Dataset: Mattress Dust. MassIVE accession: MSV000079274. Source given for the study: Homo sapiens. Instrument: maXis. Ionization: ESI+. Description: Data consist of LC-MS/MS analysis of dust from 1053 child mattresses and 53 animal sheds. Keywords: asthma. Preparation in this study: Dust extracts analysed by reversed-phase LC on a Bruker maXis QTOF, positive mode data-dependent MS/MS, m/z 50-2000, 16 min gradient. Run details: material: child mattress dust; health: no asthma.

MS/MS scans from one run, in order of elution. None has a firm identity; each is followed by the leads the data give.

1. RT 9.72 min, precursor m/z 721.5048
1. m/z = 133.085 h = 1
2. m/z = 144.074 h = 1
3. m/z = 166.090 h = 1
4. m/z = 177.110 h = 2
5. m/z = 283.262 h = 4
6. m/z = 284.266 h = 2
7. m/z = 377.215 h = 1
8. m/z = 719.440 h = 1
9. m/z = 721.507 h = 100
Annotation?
C36H74NaO12+; most likely C36H74O12 as [M+Na]+. No structure assigned. Another ion of the same compound would help confirm this.
Fragment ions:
- 721.507 C36H74NaO12+ (precursor)
- 283.262 C18H35O2+

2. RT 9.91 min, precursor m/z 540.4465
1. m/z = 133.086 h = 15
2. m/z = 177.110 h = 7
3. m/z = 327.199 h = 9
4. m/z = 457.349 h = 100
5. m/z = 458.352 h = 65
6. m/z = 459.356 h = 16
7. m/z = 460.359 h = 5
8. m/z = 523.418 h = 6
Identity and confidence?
C28H62NO8+; most likely C28H58O8 as [M+NH4]+. No structure assigned. Some main peaks are unassigned, so the spectrum may be mixed.

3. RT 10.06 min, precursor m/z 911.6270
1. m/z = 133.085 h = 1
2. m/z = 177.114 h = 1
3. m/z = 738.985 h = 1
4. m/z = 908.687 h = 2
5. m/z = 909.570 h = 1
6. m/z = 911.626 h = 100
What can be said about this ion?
Ion formula C45H92NaO16+; adduct and structure open. Another ion of the same compound would help confirm this.

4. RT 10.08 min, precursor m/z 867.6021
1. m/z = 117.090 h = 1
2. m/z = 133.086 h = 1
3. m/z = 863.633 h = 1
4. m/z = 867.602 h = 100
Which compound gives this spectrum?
Tentatively CCCCCCCCCCCCCCCOCCOCCOCCOCCOCCOCCOCCOCCOCCOCCOCCOCCOCCOCCO or a related isomer (C43H88O15, [M+Na]+). A better scan would help confirm this.
Fragment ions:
- 867.602 C43H88NaO15+ (precursor)
- 117.090 C6H13O2+
Structure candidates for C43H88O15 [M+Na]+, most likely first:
- 0.52 CCCCCCCCCCCCCCCOCCOCCOCCOCCOCCOCCOCCOCCOCCOCCOCCOCCOCCOCCO
- 0.48 other

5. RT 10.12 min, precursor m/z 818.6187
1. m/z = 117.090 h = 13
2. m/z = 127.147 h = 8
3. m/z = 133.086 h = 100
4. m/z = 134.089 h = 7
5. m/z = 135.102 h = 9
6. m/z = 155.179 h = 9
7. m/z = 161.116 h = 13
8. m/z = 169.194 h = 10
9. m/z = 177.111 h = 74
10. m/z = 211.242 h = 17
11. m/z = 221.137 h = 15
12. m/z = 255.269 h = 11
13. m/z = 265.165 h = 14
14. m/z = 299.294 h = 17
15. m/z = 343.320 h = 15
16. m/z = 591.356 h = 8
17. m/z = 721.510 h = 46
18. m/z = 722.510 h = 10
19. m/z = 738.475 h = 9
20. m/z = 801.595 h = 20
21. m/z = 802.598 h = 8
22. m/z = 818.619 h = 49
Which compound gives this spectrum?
Tentatively CCCCCCCCCCCCCCCOCCOCCOCCOCCOCCOCCOCCOCCOCCOCCOCCOCCOCCO or a related isomer (C41H84O14, [M+NH4]+).
Fragment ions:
- 818.619 C41H88NO14+ (precursor)
- 801.595 C41H85O14+
- 591.356 C26H55O14+
- 343.320 C21H43O3+
- 299.294 C19H39O2+
- 265.165 C12H25O6+
- 255.269 C17H35O+
- 221.137 C10H21O5+
- 211.242 C15H31+
- 169.194 C12H25+
- 161.116 C8H17O3+
- 155.179 C11H23+
- 135.102 C6H15O3+
- 127.147 C9H19+
- 117.090 C6H13O2+
Structure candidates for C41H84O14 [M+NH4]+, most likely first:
- 0.38 CCCCCCCCCCCCCCCOCCOCCOCCOCCOCCOCCOCCOCCOCCOCCOCCOCCOCCO
- 0.62 other

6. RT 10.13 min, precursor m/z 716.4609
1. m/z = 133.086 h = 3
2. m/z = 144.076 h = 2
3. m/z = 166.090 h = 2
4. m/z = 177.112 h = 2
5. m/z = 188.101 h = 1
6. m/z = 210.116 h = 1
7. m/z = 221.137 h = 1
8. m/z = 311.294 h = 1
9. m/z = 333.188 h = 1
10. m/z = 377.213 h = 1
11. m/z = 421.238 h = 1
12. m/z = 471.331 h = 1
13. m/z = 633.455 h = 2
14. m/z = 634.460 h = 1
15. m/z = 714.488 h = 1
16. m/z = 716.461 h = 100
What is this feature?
Tentative composition C34H70NO12S+. A better scan would help confirm this.
Fragment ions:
- 716.461 C34H70NO12S+ (precursor)
- 633.455 C34H65O10+
- 421.238 C20H37O9+
- 311.294 C20H39O2+
- 210.116 C8H20NO3S+
- 166.090 C6H16NO2S+

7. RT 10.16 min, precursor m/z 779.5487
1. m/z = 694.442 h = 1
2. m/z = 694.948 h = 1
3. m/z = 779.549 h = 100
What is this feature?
Tentatively CCCCCCCCCCCCCCCOCCOCCOCCOCCOCCOCCOCCOCCOCCOCCOCCOCCO or a related isomer (C39H80O13, [M+Na]+). Class: Organooxygen compounds. Another ion of the same compound would help confirm this.

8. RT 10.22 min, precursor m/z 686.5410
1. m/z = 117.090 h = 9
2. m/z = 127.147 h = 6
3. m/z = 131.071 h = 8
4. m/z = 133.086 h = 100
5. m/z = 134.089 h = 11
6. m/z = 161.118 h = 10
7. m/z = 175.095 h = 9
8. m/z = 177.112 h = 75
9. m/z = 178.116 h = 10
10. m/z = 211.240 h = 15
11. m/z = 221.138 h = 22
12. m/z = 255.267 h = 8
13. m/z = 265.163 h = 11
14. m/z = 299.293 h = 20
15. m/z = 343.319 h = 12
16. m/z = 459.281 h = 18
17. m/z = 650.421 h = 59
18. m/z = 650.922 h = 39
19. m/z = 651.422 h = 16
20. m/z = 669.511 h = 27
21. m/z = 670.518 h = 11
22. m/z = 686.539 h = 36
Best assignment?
C35H76NO11+; most likely C35H72O11 as [M+NH4]+. No structure assigned.
Fragment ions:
- 686.539 C35H76NO11+ (precursor)
- 669.511 C35H73O11+
- 459.281 C20H43O11+
- 343.319 C21H43O3+
- 299.293 C19H39O2+
- 265.163 C12H25O6+
- 255.267 C17H35O+
- 221.138 C10H21O5+
- 211.240 C15H31+
- 175.095 C8H15O4+
- 161.118 C8H17O3+
- 131.071 C6H11O3+
- 127.147 C9H19+
- 117.090 C6H13O2+
Structure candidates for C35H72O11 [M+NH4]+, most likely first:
- 0.45 CCCCCCCCCCCCCCCOCCOCCOCCOCCOCCOCCOCCOCCOCCOCCO
- 0.55 other

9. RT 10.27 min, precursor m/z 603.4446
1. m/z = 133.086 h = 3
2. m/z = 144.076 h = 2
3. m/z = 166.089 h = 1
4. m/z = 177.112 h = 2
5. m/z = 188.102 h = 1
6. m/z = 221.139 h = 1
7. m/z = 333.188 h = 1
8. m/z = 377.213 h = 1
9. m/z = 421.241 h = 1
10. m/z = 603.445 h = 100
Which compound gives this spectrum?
C31H64NaO9+; most likely C31H64O9 as [M+Na]+. No structure assigned.
Fragment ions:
- 603.445 C31H64NaO9+ (precursor)
- 421.241 C18H38NaO9+
- 377.213 C16H34NaO8+
- 333.188 C14H30NaO7+
Structure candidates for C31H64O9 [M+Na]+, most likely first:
- 0.28 CCCCCCCCCCCCCCCOCCOCCOCCOCCOCCOCCOCCOCCO
- 0.16 CCCCCCCCCCCCCOCCOCCOCCOCCOCCOCCOCCOCCOCC
- 0.04 CCCCCCCCCCCCOCC(C)OCC(C)OCC(C)OCCOCCOCCOCCOCCO
- 0.52 other

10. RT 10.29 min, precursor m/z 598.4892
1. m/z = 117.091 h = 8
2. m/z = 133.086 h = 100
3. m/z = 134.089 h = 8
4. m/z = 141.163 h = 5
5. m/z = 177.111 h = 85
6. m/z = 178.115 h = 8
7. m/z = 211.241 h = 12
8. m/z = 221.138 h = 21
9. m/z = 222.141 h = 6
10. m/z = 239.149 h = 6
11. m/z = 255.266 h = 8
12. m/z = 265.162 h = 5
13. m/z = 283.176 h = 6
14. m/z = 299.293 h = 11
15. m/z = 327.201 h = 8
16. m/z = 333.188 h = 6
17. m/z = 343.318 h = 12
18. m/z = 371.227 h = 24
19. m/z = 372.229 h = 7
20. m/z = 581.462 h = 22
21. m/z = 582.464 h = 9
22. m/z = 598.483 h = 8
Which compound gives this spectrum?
Tentatively CCCCCCCCCCCCCCCOCCOCCOCCOCCOCCOCCOCCOCCO or a related isomer (C31H64O9, [M+NH4]+).
Fragment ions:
- 598.483 C31H68NO9+ (precursor)
- 581.462 C31H65O9+
- 371.227 C16H35O9+
- 327.201 C14H31O8+
- 299.293 C19H39O2+
- 283.176 C12H27O7+
- 255.266 C17H35O+
- 239.149 C10H23O6+
- 211.241 C15H31+
- 141.163 C10H21+
- 117.091 C6H13O2+
Structure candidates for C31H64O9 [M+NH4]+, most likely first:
- 0.41 CCCCCCCCCCCCCCCOCCOCCOCCOCCOCCOCCOCCOCCO
- 0.59 other

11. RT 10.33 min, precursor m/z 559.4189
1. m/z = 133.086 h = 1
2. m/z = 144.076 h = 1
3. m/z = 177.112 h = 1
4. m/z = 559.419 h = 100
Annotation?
Tentative composition C29H60NaO8+. Another ion of the same compound would help confirm this.

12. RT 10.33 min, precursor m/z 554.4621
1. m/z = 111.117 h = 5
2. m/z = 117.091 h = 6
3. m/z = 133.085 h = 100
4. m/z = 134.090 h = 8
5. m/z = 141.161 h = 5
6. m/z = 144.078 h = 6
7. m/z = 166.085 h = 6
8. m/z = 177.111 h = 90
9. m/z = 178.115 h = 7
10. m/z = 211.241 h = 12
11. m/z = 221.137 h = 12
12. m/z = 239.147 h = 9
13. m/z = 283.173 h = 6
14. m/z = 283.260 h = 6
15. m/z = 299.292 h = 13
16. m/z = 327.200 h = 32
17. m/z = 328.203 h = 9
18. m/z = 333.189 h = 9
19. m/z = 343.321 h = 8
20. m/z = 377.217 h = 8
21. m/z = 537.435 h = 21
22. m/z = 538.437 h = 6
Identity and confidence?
Tentatively CCCCCCCCCCCCCCCOCCOCCOCCOCCOCCOCCOCCO or a related isomer (C29H60O8, [M+NH4]+). Class: Organooxygen compounds.
Fragment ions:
- 537.435 C29H61O8+
- 327.200 C14H31O8+
- 299.292 C19H39O2+
- 283.260 C18H35O2+
- 283.173 C12H27O7+
- 239.147 C10H23O6+
- 211.241 C15H31+
- 166.085 C9H12NO2+
- 117.091 C6H13O2+
- 111.117 C8H15+
Structure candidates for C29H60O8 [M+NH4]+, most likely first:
- 0.54 CCCCCCCCCCCCCCCOCCOCCOCCOCCOCCOCCOCCO
- 0.46 other

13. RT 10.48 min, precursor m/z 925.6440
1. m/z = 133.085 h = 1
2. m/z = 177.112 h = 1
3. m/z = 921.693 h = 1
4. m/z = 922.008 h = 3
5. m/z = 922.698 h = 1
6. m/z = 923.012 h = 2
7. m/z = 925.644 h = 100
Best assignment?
Tentative composition C46H94NaO16+. Another ion of the same compound would help confirm this.

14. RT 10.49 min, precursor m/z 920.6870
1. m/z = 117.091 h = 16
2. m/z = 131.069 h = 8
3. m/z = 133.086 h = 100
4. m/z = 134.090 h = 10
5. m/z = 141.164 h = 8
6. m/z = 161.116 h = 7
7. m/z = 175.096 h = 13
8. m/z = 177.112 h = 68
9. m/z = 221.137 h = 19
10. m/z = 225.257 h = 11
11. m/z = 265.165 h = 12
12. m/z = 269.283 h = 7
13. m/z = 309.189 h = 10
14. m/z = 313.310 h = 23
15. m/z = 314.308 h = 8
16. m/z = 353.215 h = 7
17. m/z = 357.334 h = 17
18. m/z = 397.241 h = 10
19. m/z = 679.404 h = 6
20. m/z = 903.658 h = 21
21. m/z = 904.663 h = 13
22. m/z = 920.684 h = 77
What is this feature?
C46H98NO16+; most likely C46H94O16 as [M+NH4]+. No structure assigned.
Fragment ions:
- 920.684 C46H98NO16+ (precursor)
- 904.663 C45H94NO16+
- 903.658 C46H95O16+
- 679.404 C30H63O16+
- 357.334 C22H45O3+
- 353.215 C16H33O8+
- 314.308 C19H40NO2+
- 313.310 C20H41O2+
- 309.189 C14H29O7+
- 269.283 C18H37O+
- 265.165 C12H25O6+
- 225.257 C16H33+
- 221.137 C10H21O5+
- 175.096 C8H15O4+
- 161.116 C8H17O3+
- 141.164 C10H21+
- 131.069 C6H11O3+
- 117.091 C6H13O2+
Structure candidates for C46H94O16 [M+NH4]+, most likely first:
- 0.22 CCCCCCCCCCCCCCCCOCCOCCOCCOCCOCCOCCOCCOCCOCCOCCOCCOCCOCCOCCOCCO
- 0.78 other

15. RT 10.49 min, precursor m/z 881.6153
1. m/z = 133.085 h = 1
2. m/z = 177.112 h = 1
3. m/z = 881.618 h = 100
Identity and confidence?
Tentatively CCCCCCCCCCCCCCCCOCCOCCOCCOCCOCCOCCOCCOCCOCCOCCOCCOCCOCCOCCO or a related isomer (C44H90O15, [M+Na]+). Another ion of the same compound would help confirm this.

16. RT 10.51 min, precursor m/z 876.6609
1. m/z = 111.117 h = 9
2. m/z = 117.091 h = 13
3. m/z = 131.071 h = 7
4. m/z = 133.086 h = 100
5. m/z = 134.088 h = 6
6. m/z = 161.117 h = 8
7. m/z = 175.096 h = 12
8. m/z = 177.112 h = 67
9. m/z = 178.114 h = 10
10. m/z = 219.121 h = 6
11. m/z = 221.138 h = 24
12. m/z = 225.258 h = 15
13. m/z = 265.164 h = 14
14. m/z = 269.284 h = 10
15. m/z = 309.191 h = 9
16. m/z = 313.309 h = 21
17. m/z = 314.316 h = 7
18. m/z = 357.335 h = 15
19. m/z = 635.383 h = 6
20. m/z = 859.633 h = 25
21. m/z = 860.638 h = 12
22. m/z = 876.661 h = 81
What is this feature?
Tentatively CCCCCCCCCCCCCCCCOCCOCCOCCOCCOCCOCCOCCOCCOCCOCCOCCOCCOCCOCCO or a related isomer (C44H90O15, [M+NH4]+).
Fragment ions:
- 876.661 C44H94NO15+ (precursor)
- 859.633 C44H91O15+
- 635.383 C28H59O15+
- 357.335 C22H45O3+
- 313.309 C20H41O2+
- 309.191 C14H29O7+
- 269.284 C18H37O+
- 265.164 C12H25O6+
- 225.258 C16H33+
- 221.138 C10H21O5+
- 219.121 C10H19O5+
- 175.096 C8H15O4+
- 161.117 C8H17O3+
- 131.071 C6H11O3+
- 117.091 C6H13O2+
- 111.117 C8H15+
Structure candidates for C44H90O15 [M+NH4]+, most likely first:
- 0.33 CCCCCCCCCCCCCCCCOCCOCCOCCOCCOCCOCCOCCOCCOCCOCCOCCOCCOCCOCCO
- 0.67 other

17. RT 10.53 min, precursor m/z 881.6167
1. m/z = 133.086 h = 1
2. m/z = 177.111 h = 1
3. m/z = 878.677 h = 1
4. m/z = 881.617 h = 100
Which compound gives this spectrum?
Tentatively CCCCCCCCCCCCCCCCOCCOCCOCCOCCOCCOCCOCCOCCOCCOCCOCCOCCOCCOCCO or a related isomer (C44H90O15, [M+Na]+). Another ion of the same compound would help confirm this.

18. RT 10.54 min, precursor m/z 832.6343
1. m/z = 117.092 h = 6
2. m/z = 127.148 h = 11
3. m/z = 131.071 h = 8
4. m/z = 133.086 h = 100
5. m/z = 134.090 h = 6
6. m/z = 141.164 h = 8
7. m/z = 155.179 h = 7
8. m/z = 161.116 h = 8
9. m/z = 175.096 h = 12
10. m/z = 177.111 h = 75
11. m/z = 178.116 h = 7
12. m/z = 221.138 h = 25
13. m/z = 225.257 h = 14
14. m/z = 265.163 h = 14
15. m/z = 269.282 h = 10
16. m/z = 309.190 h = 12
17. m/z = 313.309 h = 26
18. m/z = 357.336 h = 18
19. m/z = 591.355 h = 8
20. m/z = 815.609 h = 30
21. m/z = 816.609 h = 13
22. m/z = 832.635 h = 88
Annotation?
C42H90NO14+; most likely C42H86O14 as [M+NH4]+. No structure assigned.
Fragment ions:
- 832.635 C42H90NO14+ (precursor)
- 816.609 C41H86NO14+
- 815.609 C42H87O14+
- 591.355 C26H55O14+
- 357.336 C22H45O3+
- 313.309 C20H41O2+
- 309.190 C14H29O7+
- 269.282 C18H37O+
- 265.163 C12H25O6+
- 225.257 C16H33+
- 221.138 C10H21O5+
- 175.096 C8H15O4+
- 161.116 C8H17O3+
- 155.179 C11H23+
- 141.164 C10H21+
- 131.071 C6H11O3+
- 127.148 C9H19+
- 117.092 C6H13O2+
Structure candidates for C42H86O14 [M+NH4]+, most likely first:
- 0.26 CCCCCCCCCCCCCCCCOCCOCCOCCOCCOCCOCCOCCOCCOCCOCCOCCOCCOCCO
- 0.74 other

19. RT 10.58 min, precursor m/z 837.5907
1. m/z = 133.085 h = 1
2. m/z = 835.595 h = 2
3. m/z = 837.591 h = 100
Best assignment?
Tentative composition C42H86NaO14+. Another ion of the same compound would help confirm this.

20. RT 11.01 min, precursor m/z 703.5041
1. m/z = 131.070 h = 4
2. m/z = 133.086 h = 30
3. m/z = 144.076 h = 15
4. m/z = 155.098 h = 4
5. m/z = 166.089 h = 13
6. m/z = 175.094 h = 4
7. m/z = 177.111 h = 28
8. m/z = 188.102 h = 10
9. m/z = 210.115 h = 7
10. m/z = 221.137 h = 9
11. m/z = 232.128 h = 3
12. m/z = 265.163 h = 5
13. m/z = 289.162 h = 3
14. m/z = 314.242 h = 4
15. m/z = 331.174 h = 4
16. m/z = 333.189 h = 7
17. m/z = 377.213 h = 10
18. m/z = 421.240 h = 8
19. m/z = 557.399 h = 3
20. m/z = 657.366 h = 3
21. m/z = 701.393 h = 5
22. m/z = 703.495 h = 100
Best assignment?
Tentative composition C36H72NaO11+. Another ion of the same compound would help confirm this.
Fragment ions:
- 703.495 C36H72NaO11+ (precursor)
- 557.399 C29H58NaO8+
- 265.163 C12H25O6+
- 221.137 C10H21O5+
- 131.070 C6H11O3+

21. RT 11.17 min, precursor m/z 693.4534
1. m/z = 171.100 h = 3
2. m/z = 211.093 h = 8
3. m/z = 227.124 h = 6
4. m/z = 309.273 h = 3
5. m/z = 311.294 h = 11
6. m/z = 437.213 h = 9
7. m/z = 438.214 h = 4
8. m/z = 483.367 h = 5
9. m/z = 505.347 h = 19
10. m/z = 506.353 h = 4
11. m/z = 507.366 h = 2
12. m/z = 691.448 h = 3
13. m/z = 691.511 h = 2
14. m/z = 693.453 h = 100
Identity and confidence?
Tentative composition C37H66NaO10+.
Fragment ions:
- 437.213 C21H34NaO8+
- 311.294 C20H39O2+
- 309.273 C18H38NaO2+
- 227.124 C10H20NaO4+
- 211.093 C9H16NaO4+

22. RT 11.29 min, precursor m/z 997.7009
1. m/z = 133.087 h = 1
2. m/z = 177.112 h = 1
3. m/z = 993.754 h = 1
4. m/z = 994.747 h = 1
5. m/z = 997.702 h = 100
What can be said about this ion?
C50H102NaO17+; most likely C50H102O17 as [M+Na]+. No structure assigned. Another ion of the same compound would help confirm this.
